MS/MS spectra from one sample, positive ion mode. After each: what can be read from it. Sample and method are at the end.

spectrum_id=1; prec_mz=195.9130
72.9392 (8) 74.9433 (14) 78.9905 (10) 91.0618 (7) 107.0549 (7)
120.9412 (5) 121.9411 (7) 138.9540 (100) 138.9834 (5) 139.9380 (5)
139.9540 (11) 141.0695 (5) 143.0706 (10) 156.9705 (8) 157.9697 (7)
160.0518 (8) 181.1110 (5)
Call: Likely inorganic or metal-containing ion. (p = 0.65). Observed at 5.0 min.

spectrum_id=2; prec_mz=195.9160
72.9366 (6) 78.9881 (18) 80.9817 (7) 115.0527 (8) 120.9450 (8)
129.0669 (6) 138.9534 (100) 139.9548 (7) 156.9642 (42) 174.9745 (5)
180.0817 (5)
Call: Likely inorganic or metal-containing ion. (p = 0.80). Observed at 5.1 min.

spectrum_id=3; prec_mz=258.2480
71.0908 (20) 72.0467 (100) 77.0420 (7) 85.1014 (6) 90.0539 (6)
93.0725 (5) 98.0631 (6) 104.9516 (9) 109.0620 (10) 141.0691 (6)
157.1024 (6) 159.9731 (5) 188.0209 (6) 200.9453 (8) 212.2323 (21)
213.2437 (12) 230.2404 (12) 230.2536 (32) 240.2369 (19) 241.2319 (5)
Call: Losses from the precursor: H2O to 240.2369, CO to 230.2536. No formula scored well. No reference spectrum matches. Observed at 5.5 min.

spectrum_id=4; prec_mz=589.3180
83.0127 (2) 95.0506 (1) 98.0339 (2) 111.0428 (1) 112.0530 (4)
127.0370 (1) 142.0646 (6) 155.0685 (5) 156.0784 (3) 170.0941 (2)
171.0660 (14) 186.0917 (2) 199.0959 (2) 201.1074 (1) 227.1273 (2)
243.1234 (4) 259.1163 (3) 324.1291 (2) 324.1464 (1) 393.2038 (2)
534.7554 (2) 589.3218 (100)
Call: Small ions: 95.0506 C6H7O+, 83.0127 C4H3O2+. No formula scored well. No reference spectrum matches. Observed at 6.0 min.

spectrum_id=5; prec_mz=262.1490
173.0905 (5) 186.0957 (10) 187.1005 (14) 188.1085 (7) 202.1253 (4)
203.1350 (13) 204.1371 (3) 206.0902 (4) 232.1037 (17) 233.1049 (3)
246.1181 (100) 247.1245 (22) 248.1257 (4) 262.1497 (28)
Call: Ranked ion formulas (unconfirmed): C12H24NO3S+ 0.41. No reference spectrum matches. Observed at 6.1 min.

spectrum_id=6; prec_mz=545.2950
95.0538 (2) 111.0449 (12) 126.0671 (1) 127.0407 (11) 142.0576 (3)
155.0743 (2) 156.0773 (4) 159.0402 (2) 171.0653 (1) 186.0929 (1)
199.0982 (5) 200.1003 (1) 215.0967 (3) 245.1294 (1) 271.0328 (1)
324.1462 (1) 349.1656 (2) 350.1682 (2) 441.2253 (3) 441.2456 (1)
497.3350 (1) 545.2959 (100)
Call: Small ions: 156.0773 C6H10N3O2+, 126.0671 C5H8N3O+, 111.0449 C6H7O2+. No formula scored well. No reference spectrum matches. Observed at 6.2 min.

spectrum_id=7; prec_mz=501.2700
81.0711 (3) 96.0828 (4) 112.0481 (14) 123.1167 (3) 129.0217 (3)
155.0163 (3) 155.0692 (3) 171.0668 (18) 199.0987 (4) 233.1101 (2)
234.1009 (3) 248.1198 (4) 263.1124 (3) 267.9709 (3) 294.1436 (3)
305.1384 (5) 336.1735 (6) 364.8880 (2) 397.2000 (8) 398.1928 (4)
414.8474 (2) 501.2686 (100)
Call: Small ions: 81.0711 C6H9+. No formula scored well. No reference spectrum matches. Observed at 6.2 min.

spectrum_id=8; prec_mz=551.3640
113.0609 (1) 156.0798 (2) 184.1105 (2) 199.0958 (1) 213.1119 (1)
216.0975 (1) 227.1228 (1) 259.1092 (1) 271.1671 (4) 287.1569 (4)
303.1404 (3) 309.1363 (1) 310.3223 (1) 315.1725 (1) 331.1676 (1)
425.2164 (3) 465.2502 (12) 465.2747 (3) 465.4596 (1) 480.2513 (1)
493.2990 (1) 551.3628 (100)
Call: Small ions: 113.0609 C6H9O2+. No formula scored well. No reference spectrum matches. Observed at 6.8 min.

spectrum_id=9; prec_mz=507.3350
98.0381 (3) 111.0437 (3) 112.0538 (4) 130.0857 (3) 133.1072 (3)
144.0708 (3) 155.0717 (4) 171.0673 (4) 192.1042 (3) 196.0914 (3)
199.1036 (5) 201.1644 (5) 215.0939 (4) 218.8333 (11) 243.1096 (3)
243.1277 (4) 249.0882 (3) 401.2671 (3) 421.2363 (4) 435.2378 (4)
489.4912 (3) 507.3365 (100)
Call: Composition C29H47O7+; not identified further. A better scan would help confirm this. Observed at 6.8 min.

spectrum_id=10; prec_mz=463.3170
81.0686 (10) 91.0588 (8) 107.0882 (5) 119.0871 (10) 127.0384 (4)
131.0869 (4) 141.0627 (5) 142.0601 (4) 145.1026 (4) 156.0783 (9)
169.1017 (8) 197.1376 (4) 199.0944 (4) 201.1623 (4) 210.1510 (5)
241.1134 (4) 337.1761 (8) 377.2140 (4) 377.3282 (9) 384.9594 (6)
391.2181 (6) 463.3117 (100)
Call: Small ions: 169.1017 C13H13+, 145.1026 C11H13+, 131.0869 C10H11+, 119.0871 C9H11+. No formula scored well. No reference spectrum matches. Observed at 6.9 min.

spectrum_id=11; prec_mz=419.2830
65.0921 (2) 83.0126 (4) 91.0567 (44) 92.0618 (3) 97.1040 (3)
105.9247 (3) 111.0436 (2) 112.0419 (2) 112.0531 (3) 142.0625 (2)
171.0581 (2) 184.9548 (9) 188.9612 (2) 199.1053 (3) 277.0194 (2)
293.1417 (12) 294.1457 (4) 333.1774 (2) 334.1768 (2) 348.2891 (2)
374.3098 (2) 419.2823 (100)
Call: Tentative composition C25H39O5+. A better scan would help confirm this. Observed at 6.9 min.

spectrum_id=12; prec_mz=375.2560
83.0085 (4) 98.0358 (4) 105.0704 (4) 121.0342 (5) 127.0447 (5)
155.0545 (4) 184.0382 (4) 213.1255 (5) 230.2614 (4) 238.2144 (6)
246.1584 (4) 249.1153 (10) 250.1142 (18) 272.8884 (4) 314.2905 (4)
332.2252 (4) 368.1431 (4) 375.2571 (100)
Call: Tentative composition C23H35O4+. A better scan would help confirm this. Observed at 7.0 min.

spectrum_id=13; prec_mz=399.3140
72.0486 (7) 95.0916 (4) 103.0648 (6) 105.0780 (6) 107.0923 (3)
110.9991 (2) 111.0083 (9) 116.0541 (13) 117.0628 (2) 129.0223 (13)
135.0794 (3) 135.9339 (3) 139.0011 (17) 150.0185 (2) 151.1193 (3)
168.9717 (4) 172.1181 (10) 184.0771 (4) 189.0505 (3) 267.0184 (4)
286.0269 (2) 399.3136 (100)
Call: Small ions: 111.0083 C5H3O3+. No formula scored well. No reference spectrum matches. Observed at 8.0 min.

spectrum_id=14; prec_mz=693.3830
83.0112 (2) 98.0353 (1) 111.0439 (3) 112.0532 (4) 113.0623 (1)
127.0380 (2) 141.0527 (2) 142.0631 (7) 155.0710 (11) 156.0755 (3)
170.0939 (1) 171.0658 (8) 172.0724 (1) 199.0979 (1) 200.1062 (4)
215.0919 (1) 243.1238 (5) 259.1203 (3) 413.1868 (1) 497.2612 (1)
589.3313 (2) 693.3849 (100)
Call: Small ions: 172.0724 C6H10N3O3+, 98.0353 C3H4N3O+. No formula scored well. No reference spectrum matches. Observed at 8.2 min.

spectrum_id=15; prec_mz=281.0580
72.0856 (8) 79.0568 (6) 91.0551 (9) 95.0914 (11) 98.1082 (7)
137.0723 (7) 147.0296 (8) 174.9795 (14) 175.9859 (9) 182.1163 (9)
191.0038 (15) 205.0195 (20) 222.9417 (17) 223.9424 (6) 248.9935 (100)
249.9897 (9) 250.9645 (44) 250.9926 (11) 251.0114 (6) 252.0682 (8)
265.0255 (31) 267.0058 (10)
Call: Small ions: 91.0551 C7H7+. No formula scored well. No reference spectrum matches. Observed at 9.3 min.

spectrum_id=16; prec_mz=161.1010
65.0402 (4) 75.0215 (4) 77.0089 (4) 77.0386 (6) 78.0468 (8)
89.0421 (100) [C4H9S+] 90.0487 (42) 91.0509 (7) 92.0268 (11) 102.0495 (11)
103.0597 (19) 105.0764 (11) 115.0566 (4) 118.0487 (21) 118.0796 (7)
132.0607 (7) 133.0671 (9) 134.0761 (4) 146.0337 (8) 146.0747 (10)
Call: Tentative composition C8H17OS+. (p = 0.59). Observed at 9.3 min.

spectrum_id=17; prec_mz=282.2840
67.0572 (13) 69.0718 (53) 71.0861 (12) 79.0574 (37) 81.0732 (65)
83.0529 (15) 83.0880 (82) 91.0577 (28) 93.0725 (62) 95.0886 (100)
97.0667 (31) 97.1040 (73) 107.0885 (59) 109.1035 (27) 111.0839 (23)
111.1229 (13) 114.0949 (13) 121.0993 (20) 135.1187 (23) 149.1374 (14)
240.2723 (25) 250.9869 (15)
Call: Losses from the precursor: C2H2O to 240.2723. Small ions: 71.0861 C5H11+. No formula scored well. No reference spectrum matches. Observed at 9.4 min.

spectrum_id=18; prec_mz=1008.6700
86.0996 (52) 199.1848 (59) 201.1282 (43) [C14H17O+] 227.1781 (100) [C12H23N2O2+] 229.1207 (24)
245.1901 (22) [C15H23N3+•] 296.2299 (16) [C11H30N5O4+] 314.2332 (15) 324.2221 (80) 325.2243 (19)
326.2532 (14) [C11H32N7O4+] 328.1935 (66) [C20H26NO3+] 342.2018 (17) 342.2306 (100) 395.2708 (20)
437.3052 (43) 438.3078 (14) 441.2812 (66) 455.3156 (61) 551.3992 (14)
568.3998 (39) 685.4611 (41)
Call: Tentatively Surfactin A, CC(C)CCCCCCCC1CC(=O)NC(CCC(=O)O)C(=O)NC(CC(C)C)C(=O)NC(CC(C)C)C(=O)NC(C(C)C)C(=O)NC(CC(=O)O)C(=O)NC(CC(C)C)C(=O)NC(CC(C)C)C(=O)O1 or a related isomer (C51H89N7O13, [M+H]+). A better scan would help confirm this. (p = 0.67). Observed at 9.6 min.

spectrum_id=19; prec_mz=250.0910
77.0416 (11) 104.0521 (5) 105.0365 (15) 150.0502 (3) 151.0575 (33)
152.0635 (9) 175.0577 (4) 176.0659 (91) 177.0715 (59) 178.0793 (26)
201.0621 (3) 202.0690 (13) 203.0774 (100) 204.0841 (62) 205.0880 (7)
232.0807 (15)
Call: Losses from the precursor: H2O to 232.0807, CH2O2 to 204.0841. No formula scored well. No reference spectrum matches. Observed at 9.6 min.

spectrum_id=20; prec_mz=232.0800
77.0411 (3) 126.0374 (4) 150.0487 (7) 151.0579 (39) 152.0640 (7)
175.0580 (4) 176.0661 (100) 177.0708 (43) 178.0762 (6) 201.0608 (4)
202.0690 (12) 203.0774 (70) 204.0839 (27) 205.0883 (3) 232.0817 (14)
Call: Losses from the precursor: CO to 204.0839, CH2O to 202.0690. No formula scored well. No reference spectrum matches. Observed at 9.7 min.

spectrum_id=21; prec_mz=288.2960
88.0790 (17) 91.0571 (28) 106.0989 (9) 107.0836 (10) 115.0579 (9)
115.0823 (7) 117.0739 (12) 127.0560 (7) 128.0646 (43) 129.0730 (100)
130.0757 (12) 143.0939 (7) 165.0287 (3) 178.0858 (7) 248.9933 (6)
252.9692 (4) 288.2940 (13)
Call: No formula scored well. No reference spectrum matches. Observed at 10.0 min.

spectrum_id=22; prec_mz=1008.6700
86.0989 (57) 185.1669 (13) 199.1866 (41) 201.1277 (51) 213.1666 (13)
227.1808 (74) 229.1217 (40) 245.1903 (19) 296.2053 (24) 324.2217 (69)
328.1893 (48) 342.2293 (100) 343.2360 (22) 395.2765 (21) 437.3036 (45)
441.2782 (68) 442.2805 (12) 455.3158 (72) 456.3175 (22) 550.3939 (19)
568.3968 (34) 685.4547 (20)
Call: No formula scored well. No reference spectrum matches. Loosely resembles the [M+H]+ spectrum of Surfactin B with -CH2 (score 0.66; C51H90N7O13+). Observed at 10.1 min.

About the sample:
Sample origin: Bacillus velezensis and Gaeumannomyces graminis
MS platform: Xevo G2 Q-Tof
Preparation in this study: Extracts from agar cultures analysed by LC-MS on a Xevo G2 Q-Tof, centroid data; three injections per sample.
Setting: co-culture zone, B. velezensis side
Treatment: co-culture with G. graminis
Data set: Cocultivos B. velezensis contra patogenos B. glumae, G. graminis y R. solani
Tags: coculture
